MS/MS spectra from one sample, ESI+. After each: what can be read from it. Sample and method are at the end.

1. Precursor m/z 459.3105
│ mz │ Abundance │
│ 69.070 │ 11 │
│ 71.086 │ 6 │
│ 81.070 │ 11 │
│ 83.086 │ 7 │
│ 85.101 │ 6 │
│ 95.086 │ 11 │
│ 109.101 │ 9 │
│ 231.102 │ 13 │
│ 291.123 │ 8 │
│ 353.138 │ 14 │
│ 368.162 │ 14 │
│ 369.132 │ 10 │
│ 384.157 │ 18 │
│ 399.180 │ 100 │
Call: Ion formula probably C28H43O5+. Much of the strong signal is not assigned to this ion. Observed at 366 s.

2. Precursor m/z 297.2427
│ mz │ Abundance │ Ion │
│ 67.055 │ 38 │ C5H7+ │
│ 69.070 │ 14 │ C5H9+ │
│ 81.070 │ 100 │ C6H9+ │
│ 83.086 │ 17 │ C6H11+ │
│ 93.070 │ 14 │ C7H9+ │
│ 95.086 │ 88 │ C7H11+ │
│ 99.081 │ 30 │ C6H11O+ │
│ 107.086 │ 16 │ C8H11+ │
│ 109.101 │ 51 │ C8H13+ │
│ 121.101 │ 17 │  │
│ 123.117 │ 22 │  │
│ 135.117 │ 13 │  │
│ 147.117 │ 13 │  │
│ 279.232 │ 36 │ C18H31O2+ (loss of H2O) │
Call: Tentatively the lipid FA 18:1;O2 (C18H34O4, [M+H-H2O]+). Confidence 0.55. Observed at 369 s.

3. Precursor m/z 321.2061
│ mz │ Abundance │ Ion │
│ 57.034 │ 37 │ C3H5O+ │
│ 67.055 │ 45 │ C5H7+ │
│ 69.070 │ 37 │ C5H9+ │
│ 81.070 │ 100 │ C6H9+ │
│ 83.086 │ 43 │ C6H11+ │
│ 95.086 │ 96 │ C7H11+ │
│ 97.101 │ 81 │ C7H13+ │
│ 107.086 │ 60 │ C8H11+ │
│ 109.101 │ 73 │ C8H13+ │
│ 123.117 │ 35 │  │
│ 125.096 │ 85 │ C8H13O+ │
│ 135.080 │ 40 │ C9H11O+ │
│ 159.081 │ 55 │ C11H11O+ │
│ 289.180 │ 99 │ C18H25O3+ (loss of CH4O) │
Call: Tentatively the lipid FA 18:5;O2 methyl ester (C19H28O4, [M+H]+). Confidence 0.68. Observed at 365 s.

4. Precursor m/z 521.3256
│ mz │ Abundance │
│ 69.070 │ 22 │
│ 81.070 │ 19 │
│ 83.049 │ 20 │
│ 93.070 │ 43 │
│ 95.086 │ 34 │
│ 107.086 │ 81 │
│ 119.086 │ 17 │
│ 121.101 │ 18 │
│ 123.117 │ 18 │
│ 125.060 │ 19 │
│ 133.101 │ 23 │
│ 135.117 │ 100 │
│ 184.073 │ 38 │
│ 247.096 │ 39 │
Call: Candidate ion formulas, none certain: C33H45O5+, score 0.88. If C33H45O5+: fragment formulas: 247.096 C14H15O4+, 125.060 C7H9O2+, 119.086 C9H11+, 107.086 C8H11+, 95.086 C7H11+, 93.070 C7H9+, 83.049 C5H7O+, 81.070 C6H9+, 69.070 C5H9+. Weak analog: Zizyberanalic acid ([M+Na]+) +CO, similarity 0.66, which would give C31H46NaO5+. Observed at 377 s.

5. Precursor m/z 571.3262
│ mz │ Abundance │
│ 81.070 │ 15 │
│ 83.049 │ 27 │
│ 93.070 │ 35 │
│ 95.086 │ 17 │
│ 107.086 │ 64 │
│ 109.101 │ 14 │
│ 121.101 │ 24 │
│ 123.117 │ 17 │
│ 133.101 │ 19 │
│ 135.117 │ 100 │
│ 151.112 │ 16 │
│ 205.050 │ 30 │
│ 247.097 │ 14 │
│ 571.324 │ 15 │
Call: Candidate ion formulas, none certain: C33H47O8+, score 0.85. If C33H47O8+: fragments: 247.097 C14H15O4+, 205.050 C11H9O4+, 151.112 C10H15O+, 109.101 C8H13+, 107.086 C8H11+, 95.086 C7H11+, 93.070 C7H9+, 83.049 C5H7O+, 81.070 C6H9+. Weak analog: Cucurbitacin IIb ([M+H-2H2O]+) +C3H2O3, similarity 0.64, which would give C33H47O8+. Observed at 364 s.

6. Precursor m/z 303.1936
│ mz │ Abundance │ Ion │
│ 60.045 │ 36 │  │
│ 67.055 │ 9 │ C5H7+ │
│ 69.070 │ 10 │ C5H9+ │
│ 81.070 │ 17 │ C6H9+ │
│ 83.086 │ 9 │ C6H11+ │
│ 93.070 │ 11 │ C7H9+ │
│ 95.086 │ 17 │ C7H11+ │
│ 105.070 │ 7 │ C8H9+ │
│ 107.086 │ 8 │ C8H11+ │
│ 109.101 │ 10 │ C8H13+ │
│ 119.085 │ 8 │ C9H11+ │
│ 255.288 │ 8 │  │
│ 285.298 │ 37 │  │
│ 303.194 │ 100 │ precursor │
Call: Ion formula probably C17H28NaO3+. This ion alone may not settle the call. Confidence 0.82. Observed at 371 s.

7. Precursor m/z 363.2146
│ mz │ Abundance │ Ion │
│ 95.086 │ 2 │  │
│ 247.130 │ 4 │  │
│ 275.125 │ 100 │ C14H20NaO4+ (loss of C5H12O) │
│ 345.204 │ 2 │  │
│ 363.213 │ 14 │ precursor │
Call: Ion formula probably C19H32NaO5+. Confidence 0.60. Observed at 382 s.

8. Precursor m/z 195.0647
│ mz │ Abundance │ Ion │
│ 79.054 │ 10 │ C6H7+ │
│ 81.034 │ 4 │ C5H5O+ │
│ 81.070 │ 7 │ C6H9+ │
│ 95.049 │ 4 │ C6H7O+ │
│ 96.057 │ 3 │  │
│ 109.065 │ 7 │ C7H9O+ (loss of C3H2O3) │
│ 122.036 │ 5 │ C7H6O2+• │
│ 124.052 │ 10 │ C7H8O2+• │
│ 139.075 │ 15 │ C8H11O2+ (loss of C2O2) │
│ 152.047 │ 21 │ C8H8O3+• │
│ 156.042 │ 3 │ C7H8O4+• │
│ 167.070 │ 4 │ C9H11O3+ (loss of CO) │
│ 185.081 │ 7 │  │
│ 195.065 │ 100 │ precursor │
Call: [M+H-H2O]+ of C10H12O5; probably 3,4,5-Trimethoxybenzoic acid, COc1cc(C(=O)O)cc(OC)c1OC or a near isomer. Confidence 0.89. Observed at 383 s.
Ranked candidates for C10H12O5 [M+H-H2O]+: 0.46 3,4,5-Trimethoxybenzoic acid, COc1cc(C(=O)O)cc(OC)c1OC | 0.54 something else

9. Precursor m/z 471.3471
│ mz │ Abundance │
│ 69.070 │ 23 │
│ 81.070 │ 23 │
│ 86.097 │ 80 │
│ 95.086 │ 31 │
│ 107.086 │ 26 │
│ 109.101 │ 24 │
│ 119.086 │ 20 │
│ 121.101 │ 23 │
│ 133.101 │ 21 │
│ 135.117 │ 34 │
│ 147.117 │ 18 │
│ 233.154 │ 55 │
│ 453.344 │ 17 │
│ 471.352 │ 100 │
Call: Low-mass fragments fit 119.086 C9H11+, 109.101 C8H13+, 107.086 C8H11+, 95.086 C7H11+, 86.097 C5H12N+, 81.070 C6H9+, 69.070 C5H9+. Observed at 371 s.

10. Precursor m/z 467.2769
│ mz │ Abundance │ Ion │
│ 57.034 │ 5 │ C3H5O+ │
│ 57.070 │ 25 │ C4H9+ │
│ 69.070 │ 6 │ C5H9+ │
│ 71.086 │ 21 │ C5H11+ │
│ 81.070 │ 12 │ C6H9+ │
│ 83.086 │ 10 │ C6H11+ │
│ 85.101 │ 15 │ C6H13+ │
│ 95.086 │ 19 │ C7H11+ │
│ 97.101 │ 6 │ C7H13+ │
│ 98.984 │ 15 │ H4O4P+ │
│ 109.101 │ 11 │ C8H13+ │
│ 155.010 │ 57 │ C3H8O5P+ │
│ 313.274 │ 100 │ C19H37O3+ │
│ 449.265 │ 10 │  │
Call: Ion formula probably C22H44O8P+. Likely class: Glycerophospholipids. Confidence 0.68. Observed at 366 s.

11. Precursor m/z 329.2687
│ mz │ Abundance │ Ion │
│ 67.055 │ 33 │ C5H7+ │
│ 69.070 │ 32 │ C5H9+ │
│ 81.070 │ 73 │ C6H9+ │
│ 95.086 │ 91 │ C7H11+ │
│ 107.086 │ 35 │ C8H11+ │
│ 109.101 │ 49 │ C8H13+ │
│ 119.085 │ 27 │ C9H11+ │
│ 121.101 │ 39 │  │
│ 123.117 │ 32 │  │
│ 135.117 │ 35 │  │
│ 205.049 │ 43 │  │
│ 261.221 │ 32 │ C18H29O+ (loss of CH8O3) │
│ 279.232 │ 76 │ C18H31O2+ (loss of CH6O2) │
│ 314.079 │ 100 │  │
Call: Likely formula C19H36O4 ([M+H]+, ion C19H37O4+). Confidence 0.83. Observed at 377 s.

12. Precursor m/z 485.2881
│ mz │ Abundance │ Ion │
│ 57.034 │ 5 │ C3H5O+ │
│ 57.070 │ 17 │ C4H9+ │
│ 69.070 │ 7 │ C5H9+ │
│ 71.086 │ 15 │ C5H11+ │
│ 81.070 │ 9 │ C6H9+ │
│ 83.086 │ 9 │ C6H11+ │
│ 85.101 │ 10 │ C6H13+ │
│ 95.086 │ 18 │ C7H11+ │
│ 97.101 │ 5 │ C7H13+ │
│ 107.086 │ 7 │ C8H11+ │
│ 109.101 │ 13 │ C8H13+ │
│ 121.101 │ 5 │  │
│ 123.117 │ 7 │  │
│ 313.274 │ 100 │ C19H37O3+ │
Call: Tentatively the lipid LPG 16:0 (C22H45O9P, [M+H]+). Confidence 0.64. Observed at 365 s.

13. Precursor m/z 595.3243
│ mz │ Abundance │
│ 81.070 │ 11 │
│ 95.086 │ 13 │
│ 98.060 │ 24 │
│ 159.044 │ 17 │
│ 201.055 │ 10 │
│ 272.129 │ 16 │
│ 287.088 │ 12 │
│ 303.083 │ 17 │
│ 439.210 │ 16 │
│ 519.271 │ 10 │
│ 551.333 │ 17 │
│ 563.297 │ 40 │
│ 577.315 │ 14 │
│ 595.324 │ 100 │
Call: Precursor loses H2O to 577.315, CH4O to 563.297, CO2 to 551.333. Low-mass fragments fit 98.060 C5H8NO+, 95.086 C7H11+, 81.070 C6H9+. Observed at 370 s.

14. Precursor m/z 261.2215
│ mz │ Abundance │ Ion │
│ 67.055 │ 19 │ C5H7+ │
│ 79.054 │ 21 │ C6H7+ │
│ 81.070 │ 30 │ C6H9+ │
│ 93.070 │ 43 │ C7H9+ │
│ 95.086 │ 30 │ C7H11+ │
│ 107.086 │ 35 │ C8H11+ │
│ 121.101 │ 32 │  │
│ 131.085 │ 25 │ C10H11+ │
│ 135.117 │ 28 │  │
│ 145.101 │ 24 │ C11H13+ │
│ 149.133 │ 24 │ C11H17+ │
│ 173.132 │ 20 │ C13H17+ (loss of C5H12O) │
│ 243.211 │ 72 │ C18H27+ (loss of H2O) │
│ 261.221 │ 100 │ precursor │
Call: Tentatively the lipid FA 18:3 (C18H30O2, [M+H-H2O]+). Confidence 0.54. Observed at 381 s.

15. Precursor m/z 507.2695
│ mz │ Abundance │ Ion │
│ 57.034 │ 3 │  │
│ 57.070 │ 10 │ C4H9+ │
│ 69.070 │ 3 │  │
│ 71.086 │ 9 │ C5H11+ │
│ 81.070 │ 4 │ C6H9+ │
│ 83.086 │ 4 │  │
│ 85.101 │ 6 │ C6H13+ │
│ 95.086 │ 7 │ C7H11+ │
│ 97.101 │ 2 │  │
│ 109.101 │ 3 │  │
│ 176.992 │ 4 │ C3H7NaO5P+ │
│ 195.003 │ 100 │ C3H9NaO6P+ │
│ 313.274 │ 31 │ C19H37O3+ │
│ 507.265 │ 4 │ precursor │
Call: Probably LPG 16:0, C22H45O9P, as [M+Na]+. Confidence 0.86. Observed at 367 s.

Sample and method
Source given for the study: environmental samples
Instrument: Q Exactive
Method: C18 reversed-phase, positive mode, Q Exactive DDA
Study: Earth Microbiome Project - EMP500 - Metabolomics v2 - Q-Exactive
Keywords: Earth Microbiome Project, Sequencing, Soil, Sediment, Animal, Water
